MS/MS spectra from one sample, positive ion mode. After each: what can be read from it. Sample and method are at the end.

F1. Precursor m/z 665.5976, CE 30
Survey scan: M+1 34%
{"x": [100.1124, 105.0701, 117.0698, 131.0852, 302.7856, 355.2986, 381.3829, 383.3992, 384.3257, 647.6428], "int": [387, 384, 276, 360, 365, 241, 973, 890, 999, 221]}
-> Unknown. RT = 21.8 min

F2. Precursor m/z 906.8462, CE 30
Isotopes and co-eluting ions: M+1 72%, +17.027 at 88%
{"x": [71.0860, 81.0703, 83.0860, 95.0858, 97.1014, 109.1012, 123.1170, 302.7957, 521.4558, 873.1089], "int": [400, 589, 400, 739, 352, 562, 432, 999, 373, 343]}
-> Tentative composition C57H112NO6+. RT = 21.8 min

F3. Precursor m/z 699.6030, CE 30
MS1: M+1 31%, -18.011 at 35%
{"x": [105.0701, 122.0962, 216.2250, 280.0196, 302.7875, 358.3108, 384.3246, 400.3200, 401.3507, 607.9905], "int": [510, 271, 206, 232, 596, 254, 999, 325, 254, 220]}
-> Unassigned. RT = 21.8 min

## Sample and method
Instrument: Thermo Q Exactive HF-X Orbitrap
Study design: Hep3B liver cells expressing wild type or I148M mutant PNPLA3 were grown with or without oleic acid to study effects on the cellular lipidome. The design crosses genotype with oleic acid supplementation, with three biological replicates and technical injections each.
Sample: method: data-dependent MS2, positive mode; run type: pooled QC; chromatography: Reversed phase; Thermo Accucore C30 (150 x 2.1mm,2.6um); material: Hep3B Cells
Title: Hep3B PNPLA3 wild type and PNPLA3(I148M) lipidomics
